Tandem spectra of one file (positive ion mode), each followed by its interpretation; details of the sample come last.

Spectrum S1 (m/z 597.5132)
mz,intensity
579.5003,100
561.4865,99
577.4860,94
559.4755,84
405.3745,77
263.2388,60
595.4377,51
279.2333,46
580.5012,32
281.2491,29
Best ion formula, uncertain: C36H69O6+. This scan alone may not settle the call. Eluted at 5.9 min.

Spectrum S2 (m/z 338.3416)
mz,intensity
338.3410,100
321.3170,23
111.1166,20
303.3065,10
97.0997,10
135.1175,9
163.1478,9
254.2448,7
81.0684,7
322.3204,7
Tentatively the lipid FA 22:1 amide (C22H43NO, [M+H]+). Eluted at 5.9 min.
Peak formulas, by exact mass: m/z 81.0684 C6H9+; m/z 97.0997 C7H13+; m/z 111.1166 C8H15+; m/z 135.1175 C10H15+; m/z 163.1478 C12H19+ loss of C10H25NO; m/z 254.2448 C16H32NO+ loss of C6H12; m/z 303.3065 C22H39+ loss of H2O + NH3; m/z 321.3170 C22H41O+ loss of NH3; m/z 338.3410 C22H44NO+ (precursor)

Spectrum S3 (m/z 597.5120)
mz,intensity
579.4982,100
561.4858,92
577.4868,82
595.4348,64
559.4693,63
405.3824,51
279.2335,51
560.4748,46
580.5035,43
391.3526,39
Best ion formula, uncertain: C36H69O6+. This scan alone may not settle the call. Eluted at 5.9 min.
Peak formulas, by exact mass: m/z 279.2335 C18H31O2+; m/z 391.3526 C26H47O2+; m/z 561.4858 C36H65O4+ loss of 2 H2O; m/z 579.4982 C36H67O5+ loss of H2O

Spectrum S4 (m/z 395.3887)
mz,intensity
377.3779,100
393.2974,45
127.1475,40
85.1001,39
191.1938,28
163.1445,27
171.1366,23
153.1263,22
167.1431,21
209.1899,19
Best ion formula, uncertain: C26H51O2+. Eluted at 6.0 min.
Peak formulas, by exact mass: m/z 85.1001 C6H13+; m/z 127.1475 C9H19+; m/z 153.1263 C10H17O+; m/z 167.1431 C11H19O+; m/z 171.1366 C10H19O2+; m/z 209.1899 C14H25O+ loss of C12H26O; m/z 377.3779 C26H49O+ loss of H2O

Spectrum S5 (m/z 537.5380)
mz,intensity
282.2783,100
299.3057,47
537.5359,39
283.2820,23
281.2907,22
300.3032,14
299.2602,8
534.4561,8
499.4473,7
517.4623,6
Tentatively N-[2-(hexadecanoylamino)ethyl]hexadecanamide, CCCCCCCCCCCCCCCC(=O)NCCNC(=O)CCCCCCCCCCCCCCC or a related isomer (C34H68N2O2, [M+H]+). Likely class: Fatty Acyls. This scan alone may not settle the call. Eluted at 6.0 min.
Possible structures for C34H68N2O2 [M+H]+ (probability): N-[2-(hexadecanoylamino)ethyl]hexadecanamide, CCCCCCCCCCCCCCCC(=O)NCCNC(=O)CCCCCCCCCCCCCCC: 0.63; other: 0.37
Peak formulas, by exact mass: m/z 282.2783 C18H36NO+; m/z 299.3057 C18H39N2O+; m/z 537.5359 C34H69N2O2+ (precursor)

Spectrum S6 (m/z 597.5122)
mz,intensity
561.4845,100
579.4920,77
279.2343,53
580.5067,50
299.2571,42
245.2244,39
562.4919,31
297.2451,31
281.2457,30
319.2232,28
Best ion formula, uncertain: C36H69O6+. This scan alone may not settle the call. Eluted at 6.0 min.
Peak formulas, by exact mass: m/z 245.2244 C18H29+; m/z 281.2457 C18H33O2+; m/z 299.2571 C18H35O3+; m/z 319.2232 C20H31O3+; m/z 561.4845 C36H65O4+ loss of 2 H2O; m/z 579.4920 C36H67O5+ loss of H2O

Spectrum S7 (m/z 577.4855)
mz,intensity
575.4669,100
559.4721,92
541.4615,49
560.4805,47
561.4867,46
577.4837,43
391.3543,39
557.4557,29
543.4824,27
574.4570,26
Best ion formula, uncertain: C36H65O5+. This scan alone may not settle the call. Eluted at 6.0 min.
Peak formulas, by exact mass: m/z 391.3543 C26H47O2+ loss of C10H18O3; m/z 541.4615 C36H61O3+ loss of 2 H2O; m/z 559.4721 C36H63O4+ loss of H2O; m/z 577.4837 C36H65O5+ (precursor)

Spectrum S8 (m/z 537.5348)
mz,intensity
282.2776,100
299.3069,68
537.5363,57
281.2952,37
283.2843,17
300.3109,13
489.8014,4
Tentatively N-[2-(hexadecanoylamino)ethyl]hexadecanamide, CCCCCCCCCCCCCCCC(=O)NCCNC(=O)CCCCCCCCCCCCCCC or a related isomer (C34H68N2O2, [M+H]+). Likely class: Fatty Acyls. Eluted at 6.0 min.
Possible structures for C34H68N2O2 [M+H]+ (probability): N-[2-(hexadecanoylamino)ethyl]hexadecanamide, CCCCCCCCCCCCCCCC(=O)NCCNC(=O)CCCCCCCCCCCCCCC: 0.65; other: 0.35
Peak formulas, by exact mass: m/z 281.2952 C18H37N2+; m/z 282.2776 C18H36NO+; m/z 299.3069 C18H39N2O+; m/z 537.5363 C34H69N2O2+ (precursor)

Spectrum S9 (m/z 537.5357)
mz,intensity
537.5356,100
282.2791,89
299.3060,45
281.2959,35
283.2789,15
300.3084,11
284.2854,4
Tentatively N-[2-(hexadecanoylamino)ethyl]hexadecanamide, CCCCCCCCCCCCCCCC(=O)NCCNC(=O)CCCCCCCCCCCCCCC or a related isomer (C34H68N2O2, [M+H]+). Likely class: Fatty Acyls. This scan alone may not settle the call. Eluted at 6.1 min.
Possible structures for C34H68N2O2 [M+H]+ (probability): N-[2-(hexadecanoylamino)ethyl]hexadecanamide, CCCCCCCCCCCCCCCC(=O)NCCNC(=O)CCCCCCCCCCCCCCC: 0.63; other: 0.37
Peak formulas, by exact mass: m/z 281.2959 C18H37N2+; m/z 282.2791 C18H36NO+; m/z 299.3060 C18H39N2O+; m/z 537.5356 C34H69N2O2+ (precursor)

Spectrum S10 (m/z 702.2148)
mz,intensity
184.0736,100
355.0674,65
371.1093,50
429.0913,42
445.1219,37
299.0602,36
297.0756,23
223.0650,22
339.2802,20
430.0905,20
Reads as siloxane background ion. This scan alone may not settle the call. Eluted at 6.1 min.

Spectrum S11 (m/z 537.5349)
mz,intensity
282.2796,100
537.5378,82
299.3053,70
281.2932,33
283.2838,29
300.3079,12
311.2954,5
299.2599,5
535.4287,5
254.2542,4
Tentatively N-[2-(hexadecanoylamino)ethyl]hexadecanamide, CCCCCCCCCCCCCCCC(=O)NCCNC(=O)CCCCCCCCCCCCCCC or a related isomer (C34H68N2O2, [M+H]+). Likely class: Fatty Acyls. Eluted at 6.1 min.
Possible structures for C34H68N2O2 [M+H]+ (probability): N-[2-(hexadecanoylamino)ethyl]hexadecanamide, CCCCCCCCCCCCCCCC(=O)NCCNC(=O)CCCCCCCCCCCCCCC: 0.64; other: 0.36
Peak formulas, by exact mass: m/z 281.2932 C18H37N2+; m/z 282.2796 C18H36NO+; m/z 299.3053 C18H39N2O+; m/z 311.2954 C20H39O2+; m/z 537.5378 C34H69N2O2+ (precursor)

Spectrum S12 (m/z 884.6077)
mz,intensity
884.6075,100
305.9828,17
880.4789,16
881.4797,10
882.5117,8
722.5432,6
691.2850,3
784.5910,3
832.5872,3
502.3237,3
Best ion formula, uncertain: C46H87NNaO13+. This scan alone may not settle the call. Eluted at 6.1 min.

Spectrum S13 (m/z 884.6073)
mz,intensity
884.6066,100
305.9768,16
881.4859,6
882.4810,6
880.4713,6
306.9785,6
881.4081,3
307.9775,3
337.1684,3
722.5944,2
Best ion formula, uncertain: C46H87NNaO13+. This scan alone may not settle the call. Eluted at 6.1 min.

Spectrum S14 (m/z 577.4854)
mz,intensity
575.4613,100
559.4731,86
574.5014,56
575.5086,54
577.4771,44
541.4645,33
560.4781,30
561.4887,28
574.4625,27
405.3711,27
Best ion formula, uncertain: C36H65O5+. This scan alone may not settle the call. Eluted at 6.1 min.

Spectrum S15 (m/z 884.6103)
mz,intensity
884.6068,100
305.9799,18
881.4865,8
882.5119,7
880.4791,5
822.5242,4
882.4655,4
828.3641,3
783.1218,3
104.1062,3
Best ion formula, uncertain: C46H87NNaO13+. This scan alone may not settle the call. Eluted at 6.1 min.
Peak formulas, by exact mass: m/z 104.1062 C5H14NO+; m/z 884.6068 C46H87NNaO13+ (precursor)

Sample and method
Sample origin: Homo sapiens
Instrument: maXis
Study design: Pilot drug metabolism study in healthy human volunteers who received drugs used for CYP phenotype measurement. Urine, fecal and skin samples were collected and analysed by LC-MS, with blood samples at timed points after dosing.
Study: DrugMetabolism
Accession: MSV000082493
